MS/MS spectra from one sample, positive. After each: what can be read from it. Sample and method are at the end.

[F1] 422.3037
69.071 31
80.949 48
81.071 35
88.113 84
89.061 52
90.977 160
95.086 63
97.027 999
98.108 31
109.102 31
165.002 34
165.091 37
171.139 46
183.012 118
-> Ion formula probably C23H45KNO3+. This ion alone may not settle the call. Much of the strong signal is not assigned to this ion. Elutes at 5.5 min.

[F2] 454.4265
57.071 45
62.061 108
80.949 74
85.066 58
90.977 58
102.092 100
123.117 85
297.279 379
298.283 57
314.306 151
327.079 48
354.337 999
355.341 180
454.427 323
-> Ion C28H56NO3+, likely [M+H]+ of C28H55NO3; structure open. (p = 0.80). Elutes at 5.4 min.
Peak assignments: 454.427 = C28H56NO3+ precursor; 354.337 = C22H44NO2+; 314.306 = C19H40NO2+; 297.279 = C19H37O2+; 102.092 = C5H12NO+; 85.066 = C5H9O+; 62.061 = C2H8NO+; 57.071 = C4H9+
Chance of each structure for C28H55NO3 [M+H]+: CCCCCCCCCCCCCCCCC(=O)OCCN1C(C)(C)CC(O)CC1(C)C (in silico) (12%); something else (88%)

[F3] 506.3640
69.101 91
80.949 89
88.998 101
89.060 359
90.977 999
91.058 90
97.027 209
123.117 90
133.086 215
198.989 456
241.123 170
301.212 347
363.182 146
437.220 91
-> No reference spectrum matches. No confident formula. Low-mass fragments fit 89.060 C4H9O2+. Often a marker: 89.060 (polyethylene glycol unit); isomers are possible. Elutes at 5.5 min.

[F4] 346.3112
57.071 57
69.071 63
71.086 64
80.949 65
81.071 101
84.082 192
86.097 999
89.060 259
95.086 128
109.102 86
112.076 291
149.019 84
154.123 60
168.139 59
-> A weak lead: FA 18:3 amide of piperidine, C23H39NO, [M+H]+. (p = 0.58). Elutes at 5.4 min.
Peak assignments: 168.139 = C10H18NO+; 154.123 = C9H16NO+; 112.076 = C6H10NO+; 109.102 = C8H13+; 95.086 = C7H11+; 86.097 = C5H12N+; 84.082 = C5H10N+; 81.071 = C6H9+; 71.086 = C5H11+; 69.071 = C5H9+; 57.071 = C4H9+

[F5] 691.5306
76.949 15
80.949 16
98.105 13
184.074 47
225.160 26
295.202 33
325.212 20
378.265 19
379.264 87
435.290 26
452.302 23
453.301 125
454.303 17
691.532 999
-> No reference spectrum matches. No confident formula. Elutes at 5.4 min.

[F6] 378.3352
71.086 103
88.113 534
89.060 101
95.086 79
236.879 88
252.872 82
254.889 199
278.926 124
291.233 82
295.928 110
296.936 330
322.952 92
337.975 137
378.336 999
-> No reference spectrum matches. No confident formula. Low-mass fragments fit 95.086 C7H11+, 89.060 C4H9O2+, 88.113 C5H14N+, 71.086 C5H11+. Often a marker: 89.060 (polyethylene glycol unit); isomers are possible. Elutes at 5.4 min.

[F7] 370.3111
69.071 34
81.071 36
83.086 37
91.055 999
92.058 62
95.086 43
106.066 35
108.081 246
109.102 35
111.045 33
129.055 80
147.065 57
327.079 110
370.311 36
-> Likely the lipid FA 18:2 amide of benzylamine (C25H39NO, [M+H]+). (p = 0.87). Elutes at 5.3 min.
Peak assignments: 370.311 = C25H40NO+ precursor; 108.081 = C7H10N+; 95.086 = C7H11+; 91.055 = C7H7+

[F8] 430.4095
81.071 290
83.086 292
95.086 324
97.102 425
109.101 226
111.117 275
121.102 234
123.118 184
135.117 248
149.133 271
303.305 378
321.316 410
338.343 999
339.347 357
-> Ion formula probably C25H53N2O3+. The selected precursor is its M+1 isotope peak. (p = 0.72). Elutes at 5.3 min.

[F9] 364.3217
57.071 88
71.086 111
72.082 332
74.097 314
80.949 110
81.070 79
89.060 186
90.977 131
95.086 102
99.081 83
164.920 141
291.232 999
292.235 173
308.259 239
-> Ion formula probably C23H42NO2+. (p = 0.70). Elutes at 5.3 min.
Peak assignments: 308.259 = C19H34NO2+; 291.232 = C19H31O2+; 99.081 = C6H11O+; 95.086 = C7H11+; 81.070 = C6H9+; 74.097 = C4H12N+; 72.082 = C4H10N+; 71.086 = C5H11+; 57.071 = C4H9+

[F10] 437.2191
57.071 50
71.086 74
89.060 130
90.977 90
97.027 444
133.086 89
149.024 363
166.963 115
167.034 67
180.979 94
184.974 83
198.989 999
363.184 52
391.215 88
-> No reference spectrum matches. No confident formula. Low-mass fragments fit 89.060 C4H9O2+, 71.086 C5H11+. Elutes at 5.5 min.

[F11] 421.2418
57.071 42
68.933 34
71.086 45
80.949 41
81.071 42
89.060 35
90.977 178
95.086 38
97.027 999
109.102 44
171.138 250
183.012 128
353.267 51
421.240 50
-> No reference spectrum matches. Formula candidates: C18H38NaO9+ (score 0.14, explains 61%). Elutes at 5.4 min.

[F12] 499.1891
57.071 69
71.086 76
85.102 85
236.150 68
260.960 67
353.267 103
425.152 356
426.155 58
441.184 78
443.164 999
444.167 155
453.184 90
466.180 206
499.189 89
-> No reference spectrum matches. No confident formula. Low-mass fragments fit 85.102 C6H13+, 71.086 C5H11+, 57.071 C4H9+. Elutes at 5.4 min.

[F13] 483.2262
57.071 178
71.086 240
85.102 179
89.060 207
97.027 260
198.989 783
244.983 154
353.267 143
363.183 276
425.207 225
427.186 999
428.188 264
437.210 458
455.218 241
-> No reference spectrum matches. No confident formula. Low-mass fragments fit 89.060 C4H9O2+, 85.102 C6H13+, 71.086 C5H11+, 57.071 C4H9+. Often a marker: 89.060 (polyethylene glycol unit); isomers are possible. Elutes at 5.4 min.

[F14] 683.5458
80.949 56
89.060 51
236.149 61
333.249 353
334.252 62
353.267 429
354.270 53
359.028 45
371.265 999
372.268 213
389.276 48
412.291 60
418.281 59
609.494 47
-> The ion is C38H76NaO8+. Much of the strong signal is not assigned to this ion. Elutes at 5.4 min.

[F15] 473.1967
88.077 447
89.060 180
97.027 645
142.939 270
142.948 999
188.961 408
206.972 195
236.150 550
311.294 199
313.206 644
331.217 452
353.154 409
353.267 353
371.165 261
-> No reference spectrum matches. No confident formula. Low-mass fragments fit 89.060 C4H9O2+, 88.077 C4H10NO+. Often a marker: 89.060 (polyethylene glycol unit); isomers are possible. Elutes at 5.4 min.

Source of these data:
Species: Mus musculus
Instrument: Q Exactive Plus
Strain: Neuro-2a
Dose: 0
Material: cells
Treatment: untreated control
Project: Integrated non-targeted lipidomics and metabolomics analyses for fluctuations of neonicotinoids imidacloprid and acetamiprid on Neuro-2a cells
